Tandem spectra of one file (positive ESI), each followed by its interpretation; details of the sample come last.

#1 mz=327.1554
TOP [> 50 %]: 250.1070 [C13H16NO4+ (C2H7NO2 lost)],292.1175 [C15H18NO5+ (H2O + NH3 lost)]
HIGH [20–50 %]: 222.1126 [C12H16NO3+],224.1274 [C12H18NO3+],264.1229 [C14H18NO4+ (CH5NO2 lost)],267.1345 [C13H19N2O4+ (C2H4O2 lost)],274.1077 [C15H16NO4+ (2 H2O + NH3 lost)]
MID [5–20 %]: 79.9481,84.0808 [C5H10N+],107.0845,123.0439 [C7H7O2+],178.1226 [C11H16NO+],184.1227,194.1179 [C11H16NO2+],249.1242 [C13H17N2O3+ (C2H6O3 lost)]
LOW [≤ 5 %]: 74.9791
Interpretation: Tentative composition C15H23N2O6+. Confidence 0.52. It comes off at 2.8 min.

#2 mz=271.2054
TOP [> 50 %]: 271.2056 [C19H27O+ precursor]
HIGH [20–50 %]: 159.1169 [C12H15+],253.1961 [C19H25+ (H2O lost)]
MID [5–20 %]: 81.0700 [C6H9+],82.0653,93.0698 [C7H9+],95.0859 [C7H11+],105.0691 [C8H9+],107.0491 [C7H7O+],107.0848 [C8H11+],119.0848 [C9H11+],145.1007 [C11H13+],157.1011 [C12H13+],171.1169 [C13H15+],185.1338,213.1630 [C16H21+ (C3H6O lost)],227.1795 [C17H23+ (C2H4O lost)]
Interpretation: [M+H-H2O]+ of C19H28O2; a weak lead is Dehydroepiandrosterone, CC12CCC3C(CC=C4CC(O)CCC43C)C1CCC2=O or something close to it. Confidence 0.69. It comes off at 2.9 min.
Chance of each structure for C19H28O2 [M+H-H2O]+: Dehydroepiandrosterone, CC12CCC3C(CC=C4CC(O)CCC43C)C1CCC2=O (21%); CC12CCC3C(CCC4=CCC(O)CC43C)C1CCC2=O (10%); CC12CCC3C(CC=C4CCCC(O)C43C)C1CCC2=O (6%); not listed (63%)

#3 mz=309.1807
TOP [> 50 %]: 309.1804 [C16H25N2O4+ precursor]
HIGH [20–50 %]: 223.1446 [C12H19N2O2+ (C4H6O2 lost)]
MID [5–20 %]: 87.0441 [C4H7O2+],175.0868 [C10H11N2O+],177.1391 [C11H17N2+],250.1073 [C13H16NO4+ (C3H9N lost)],292.1187
LOW [≤ 5 %]: 67.0543,69.0340,69.0701,71.0494,80.9715,81.0700 [C6H9+],84.0810,91.9105,107.0856 [C8H11+],109.0760 [C6H9N2+],126.8441,133.1011,142.8834,195.1137,224.1489,291.1332,291.1960,294.8067
Interpretation: C16H25N2O4+; most likely C16H24N2O4 as [M+H]+. No structure assigned. A better scan would help confirm this. Confidence 0.91. It comes off at 2.9 min.
Chance of each structure for C16H24N2O4 [M+H]+: COC(=O)C(CC(C)C)NC(=O)C(N)Cc1ccc(O)cc1 (in silico) (19%); not listed (81%)

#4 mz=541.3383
TOP [> 50 %]: 100.0757 [C5H10NO+]
HIGH [20–50 %]: 171.1493 [C9H19N2O+],206.1176 [C12H16NO2+],541.3390 [C30H45N4O5+ precursor]
MID [5–20 %]: 107.0490 [C7H7O+],112.1119 [C7H14N+],205.1333 [C12H17N2O+],277.1913 [C16H25N2O2+]
LOW [≤ 5 %]: 72.0446,72.0810,84.0808,99.0917,101.0792,149.0600,207.1203,220.1334 [C13H18NO2+],393.2885,425.2426,442.2726
Interpretation: C30H45N4O5+; most likely C30H44N4O5 as [M+H]+. No structure assigned. Confidence 0.84. It comes off at 2.9 min.
Chance of each structure for C30H44N4O5 [M+H]+: CC(=O)NCCCNCCCCN(CCCNC(=O)CCc1ccc(O)cc1)C(=O)CCc1ccc(O)cc1 (in silico) (20%); not listed (80%)

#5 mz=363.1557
TOP [> 50 %]: 152.0707 [C8H10NO2+],194.0812 [C10H12NO3+]
HIGH [20–50 %]: 166.0864 [C9H12NO2+],204.0308
MID [5–20 %]: 275.1393 [C15H19N2O3+ (C3H4O3 lost)],303.1336 [C16H19N2O4+ (C2H4O2 lost)],345.1442 [C18H21N2O5+ (H2O lost)]
LOW [≤ 5 %]: 70.0655,82.0641,84.0809,108.0810,113.0804,122.0958,124.0754,129.9861,136.0758,148.0751,153.0739,156.0632,164.0687,168.0659,182.0809,200.1616,257.1280,317.1495,321.1063,335.1632,337.1859
Interpretation: Tentative composition C18H23N2O6+. Confidence 0.50. It comes off at 2.9 min.

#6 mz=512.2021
TOP [> 50 %]: 327.1347 [C18H19N2O4+]
HIGH [20–50 %]: 140.0708 [C7H10NO2+],148.0757 [C9H10NO+],287.1385 [C16H19N2O3+]
MID [5–20 %]: 50.9536,146.0590,219.2418,281.1278 [C17H17N2O2+],299.1383 [C17H19N2O3+],353.1138 [C19H17N2O5+]
LOW [≤ 5 %]: 53.9484
Interpretation: Tentative composition C26H30N3O8+. Confidence 0.75. It comes off at 2.9 min.

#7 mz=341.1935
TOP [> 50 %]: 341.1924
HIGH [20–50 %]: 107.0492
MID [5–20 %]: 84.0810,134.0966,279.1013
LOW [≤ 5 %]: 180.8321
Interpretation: Low-mass fragments fit 134.0966 C9H12N+, 107.0492 C7H7O+, 84.0810 C5H10N+. It comes off at 2.8 min.

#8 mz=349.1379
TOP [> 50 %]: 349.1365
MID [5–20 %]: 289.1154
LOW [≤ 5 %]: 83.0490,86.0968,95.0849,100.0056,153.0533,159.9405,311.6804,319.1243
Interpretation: Low-mass fragments fit 95.0849 C7H11+, 86.0968 C5H12N+, 83.0490 C5H7O+. It comes off at 2.8 min.

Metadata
Organism or sample type: Mus musculus
Mass spectrometer: Q Exactive
Latitude and longitude as deposited: 40.10 N, 107.25 W
Method: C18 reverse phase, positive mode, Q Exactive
Material: feces
Treatment: vehicle (borate-buffered saline)
Strain: C57BL/6N
Social defeat: SD
Time: day -1
Setting: normal light:dark cycle
Title: ONR Primary - Stool
